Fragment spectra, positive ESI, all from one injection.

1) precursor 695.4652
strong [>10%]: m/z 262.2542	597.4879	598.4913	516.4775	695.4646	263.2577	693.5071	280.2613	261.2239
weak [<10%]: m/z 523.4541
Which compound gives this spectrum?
Tentative composition C39H68O8P+. RT = 598 s

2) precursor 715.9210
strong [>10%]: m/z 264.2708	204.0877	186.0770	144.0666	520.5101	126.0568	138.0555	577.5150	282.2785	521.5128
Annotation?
Fragments with one fitting formula: 144.0666 C6H10NO3+, 126.0568 C6H8NO2+. No formula scored well. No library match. RT = 558 s

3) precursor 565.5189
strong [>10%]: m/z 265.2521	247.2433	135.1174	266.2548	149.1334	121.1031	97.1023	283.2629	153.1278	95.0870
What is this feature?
Composition C36H69O4+; not identified further. RT = 542 s

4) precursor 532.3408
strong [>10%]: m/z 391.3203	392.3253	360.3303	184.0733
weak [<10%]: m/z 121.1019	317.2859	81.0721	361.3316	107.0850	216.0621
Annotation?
Composition C27H51NO7P+; not identified further. RT = 452 s

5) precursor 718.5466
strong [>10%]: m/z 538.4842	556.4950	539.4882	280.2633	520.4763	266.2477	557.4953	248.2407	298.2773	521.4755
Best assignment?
A weak lead: HexCer 33:1;O4, C39H75NO10, [M+H]+. RT = 563 s.
Annotated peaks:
- 298.2773 = C18H36NO2+
- 520.4763 = C33H62NO3+
- 521.4755 = C37H61O+
- 538.4842 = C33H64NO4+
- 556.4950 = C33H66NO5+
- 557.4953 = C37H65O3+

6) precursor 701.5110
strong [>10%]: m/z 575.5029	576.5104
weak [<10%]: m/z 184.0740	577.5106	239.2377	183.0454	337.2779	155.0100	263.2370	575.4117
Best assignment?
Composition C39H74O8P+; not identified further. RT = 533 s

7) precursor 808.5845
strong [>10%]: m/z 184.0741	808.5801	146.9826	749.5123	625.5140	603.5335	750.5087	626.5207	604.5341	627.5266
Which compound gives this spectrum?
Precursor loses C3H9N to 749.5123. No formula scored well. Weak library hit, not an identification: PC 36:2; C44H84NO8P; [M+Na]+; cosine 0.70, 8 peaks. RT = 588 s

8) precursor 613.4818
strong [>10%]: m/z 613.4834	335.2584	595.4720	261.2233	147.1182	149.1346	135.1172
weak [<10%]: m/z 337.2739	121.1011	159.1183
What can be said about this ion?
Composition C39H65O5+; not identified further. RT = 608 s.
Annotated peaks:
- 121.1011 = C9H13+
- 135.1172 = C10H15+
- 147.1182 = C11H15+
- 149.1346 = C11H17+
- 159.1183 = C12H15+
- 261.2233 = C18H29O+
- 613.4834 = precursor

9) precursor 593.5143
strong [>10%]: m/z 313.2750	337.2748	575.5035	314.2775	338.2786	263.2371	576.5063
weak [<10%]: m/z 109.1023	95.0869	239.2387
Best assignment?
Tentative composition C37H69O5+. RT = 635 s.
Annotated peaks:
- 95.0869 = C7H11+
- 109.1023 = C8H13+
- 239.2387 = C16H31O+
- 313.2750 = C19H37O3+
- 337.2748 = C21H37O3+

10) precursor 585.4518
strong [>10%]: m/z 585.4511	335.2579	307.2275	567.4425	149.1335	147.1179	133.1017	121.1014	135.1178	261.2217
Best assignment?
Precursor loses H2O to 567.4425. Fragments with one fitting formula: 149.1335 C11H17+, 147.1179 C11H15+, 135.1178 C10H15+, 133.1017 C10H13+, 121.1014 C9H13+. Ranked ion formulas (unconfirmed): C35H62NaO5+ (score 0.24, explains 96%). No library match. RT = 585 s

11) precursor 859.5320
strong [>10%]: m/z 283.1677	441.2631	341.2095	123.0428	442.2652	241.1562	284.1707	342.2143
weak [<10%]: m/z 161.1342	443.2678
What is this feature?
Tentative composition C50H76NaO10+. RT = 467 s.
Annotated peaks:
- 123.0428 = C5H8NaO2+
- 161.1342 = C12H17+
- 283.1677 = C17H24NaO2+
- 341.2095 = C20H30NaO3+

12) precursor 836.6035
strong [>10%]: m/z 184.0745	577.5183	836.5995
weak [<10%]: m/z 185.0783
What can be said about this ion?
A weak lead: PC 36:1;O3, C44H86NO11P, [M+H]+. RT = 522 s.
Annotated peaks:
- 184.0745 = C5H15NO4P+
- 836.5995 = precursor

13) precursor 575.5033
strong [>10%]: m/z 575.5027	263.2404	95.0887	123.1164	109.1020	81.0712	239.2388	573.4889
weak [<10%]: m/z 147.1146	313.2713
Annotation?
Fragments with one fitting formula: 109.1020 C8H13+, 81.0712 C6H9+. No formula scored well. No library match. RT = 636 s

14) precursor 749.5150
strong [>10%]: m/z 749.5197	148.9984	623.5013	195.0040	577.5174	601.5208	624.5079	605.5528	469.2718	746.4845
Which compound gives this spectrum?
Ion C41H75NaO8P+, likely [M+Na]+ of C41H75O8P; structure open. RT = 640 s.
Annotated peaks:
- 148.9984 = C2H7NaO4P+
- 195.0040 = C3H9NaO6P+
- 469.2718 = C23H43NaO6P+
- 749.5197 = precursor
Candidates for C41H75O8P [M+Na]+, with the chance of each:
- 0.30 CCCCCC=CCC=CCCCCCCCC(=O)OC(COC(=O)CCCCCCCC=CCCCCCCCC)COP(=O)(O)OCC
- 0.17 CCC=CCC=CCC=CCCCCCCCCCC(=O)OC(COC(=O)CCCCCCCCCCCCCCC)COP(=O)(O)OCC
- 0.53 other

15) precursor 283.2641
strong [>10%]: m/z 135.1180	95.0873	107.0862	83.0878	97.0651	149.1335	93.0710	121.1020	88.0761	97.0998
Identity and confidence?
Ion C18H35O2+, likely [M+H]+ of C18H34O2; structure open. RT = 542 s.
Annotated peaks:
- 93.0710 = C7H9+
- 97.0651 = C6H9O+
- 107.0862 = C8H11+
- 121.1020 = C9H13+
- 135.1180 = C10H15+
- 149.1335 = C11H17+

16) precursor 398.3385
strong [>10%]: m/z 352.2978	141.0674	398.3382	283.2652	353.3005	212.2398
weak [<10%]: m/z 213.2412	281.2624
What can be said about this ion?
Precursor loses C2H6O to 352.2978. Ranked ion formulas (unconfirmed): C22H44N3O3+ (score 0.75, explains 78%). Top candidate: [M+H]+ of C22H43N3O3. If C22H44N3O3+: main product ions: 352.2978 C20H38N3O2+, 283.2652 C18H35O2+, 281.2624 C17H33N2O+, 212.2398 C14H30N+, 141.0674 C6H9N2O2+. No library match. RT = 443 s

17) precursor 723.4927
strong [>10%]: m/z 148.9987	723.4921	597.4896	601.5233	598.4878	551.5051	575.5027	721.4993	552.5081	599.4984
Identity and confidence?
No formula scored well. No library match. RT = 634 s

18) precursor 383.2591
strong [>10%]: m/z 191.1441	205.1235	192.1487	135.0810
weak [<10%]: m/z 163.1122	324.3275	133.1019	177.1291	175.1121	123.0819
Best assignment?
Ion C25H35O3+, likely [M+H]+ of C25H34O3; structure open. RT = 467 s.
Annotated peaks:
- 123.0819 = C8H11O+
- 133.1019 = C10H13+
- 135.0810 = C9H11O+
- 163.1122 = C11H15O+
- 175.1121 = C12H15O+
- 177.1291 = C12H17O+
- 191.1441 = C13H19O+
- 205.1235 = C13H17O2+

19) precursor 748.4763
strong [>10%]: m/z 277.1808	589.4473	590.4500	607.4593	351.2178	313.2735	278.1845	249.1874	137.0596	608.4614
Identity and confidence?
Tentative composition C38H71NO11P+. RT = 501 s.
Annotated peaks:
- 249.1874 = C16H25O2+
- 277.1808 = C17H25O3+
- 351.2178 = C20H31O5+
- 607.4593 = C36H63O7+

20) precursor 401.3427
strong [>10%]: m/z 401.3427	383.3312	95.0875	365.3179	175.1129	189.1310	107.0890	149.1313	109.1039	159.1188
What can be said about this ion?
Ion C27H45O2+, likely [M+H]+ of C27H44O2; structure open. RT = 568 s

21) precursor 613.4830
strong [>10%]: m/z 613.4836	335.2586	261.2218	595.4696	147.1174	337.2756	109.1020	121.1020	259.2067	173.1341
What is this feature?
Composition C39H65O5+; not identified further. RT = 576 s.
Annotated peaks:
- 109.1020 = C8H13+
- 121.1020 = C9H13+
- 147.1174 = C11H15+
- 173.1341 = C13H17+
- 259.2067 = C18H27O+
- 261.2218 = C18H29O+
- 337.2756 = C21H37O3+
- 613.4836 = precursor

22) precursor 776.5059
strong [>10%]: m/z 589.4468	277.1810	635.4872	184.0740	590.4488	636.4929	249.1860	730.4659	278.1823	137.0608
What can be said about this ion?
Tentative composition C40H75NO11P+. RT = 554 s.
Annotated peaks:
- 137.0608 = C8H9O2+
- 184.0740 = C5H15NO4P+
- 249.1860 = C16H25O2+
- 277.1810 = C17H25O3+
- 635.4872 = C38H68O5P+

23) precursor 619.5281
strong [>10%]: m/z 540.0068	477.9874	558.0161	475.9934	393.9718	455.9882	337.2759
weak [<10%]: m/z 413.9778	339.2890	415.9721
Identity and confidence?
Tentative composition C39H71O5+. Some main peaks are unassigned, so the spectrum may be mixed. RT = 639 s

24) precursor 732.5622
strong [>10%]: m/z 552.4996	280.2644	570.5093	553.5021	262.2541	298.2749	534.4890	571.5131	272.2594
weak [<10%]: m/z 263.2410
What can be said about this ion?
Composition C40H78NO10+; not identified further. RT = 578 s.
Annotated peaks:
- 262.2541 = C18H32N+
- 272.2594 = C16H34NO2+
- 280.2644 = C18H34NO+
- 298.2749 = C18H36NO2+

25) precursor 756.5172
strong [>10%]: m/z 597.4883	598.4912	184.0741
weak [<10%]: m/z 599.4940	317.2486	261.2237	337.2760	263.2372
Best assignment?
A weak lead: PE 36:4;O, C41H74NO9P, [M+H]+. RT = 548 s.
Annotated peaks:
- 184.0741 = C5H15NO4P+
- 261.2237 = C18H29O+
- 317.2486 = C21H33O2+
- 337.2760 = C21H37O3+
- 597.4883 = C32H70O7P+

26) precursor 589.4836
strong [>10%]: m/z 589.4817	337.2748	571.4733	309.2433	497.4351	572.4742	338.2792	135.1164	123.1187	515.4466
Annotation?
No formula scored well. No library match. RT = 624 s

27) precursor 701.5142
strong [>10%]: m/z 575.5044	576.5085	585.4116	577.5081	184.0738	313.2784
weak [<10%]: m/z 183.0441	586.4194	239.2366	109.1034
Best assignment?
Tentative composition C39H74O8P+. Another ion of the same compound would help confirm this. RT = 563 s.
Annotated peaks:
- 184.0738 = C9H12O4+•
- 575.5044 = C37H67O4+
- 585.4116 = C36H58O4P+

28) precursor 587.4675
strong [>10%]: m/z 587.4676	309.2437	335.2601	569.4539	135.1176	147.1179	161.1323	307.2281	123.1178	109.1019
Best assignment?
Tentative composition C37H63O5+. RT = 606 s.
Annotated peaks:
- 109.1019 = C8H13+
- 123.1178 = C9H15+
- 135.1176 = C10H15+
- 147.1179 = C11H15+
- 307.2281 = C19H31O3+
- 309.2437 = C19H33O3+
- 335.2601 = C21H35O3+
- 587.4676 = precursor

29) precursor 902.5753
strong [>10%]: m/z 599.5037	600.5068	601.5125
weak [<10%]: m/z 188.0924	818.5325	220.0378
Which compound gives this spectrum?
Composition C47H85NO13P+; not identified further. RT = 613 s

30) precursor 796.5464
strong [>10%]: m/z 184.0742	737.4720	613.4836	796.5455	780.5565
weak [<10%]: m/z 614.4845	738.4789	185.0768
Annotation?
Tentative composition C42H80NNaO9P+. RT = 582 s

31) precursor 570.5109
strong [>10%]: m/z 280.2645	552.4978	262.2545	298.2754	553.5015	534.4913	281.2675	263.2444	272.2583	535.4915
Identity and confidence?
Precursor loses 2 H2O to 534.4913. No formula scored well. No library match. RT = 619 s

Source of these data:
Source given for the study: food metagenome
Acquired on: maXis
Preparation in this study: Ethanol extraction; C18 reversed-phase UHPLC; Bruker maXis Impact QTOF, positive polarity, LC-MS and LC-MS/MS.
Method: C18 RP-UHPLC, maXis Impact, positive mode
Material: food
Extract: ethanol
Setting: New York food
Study: UrbanizationGradient Foods
Tags: food, amazon
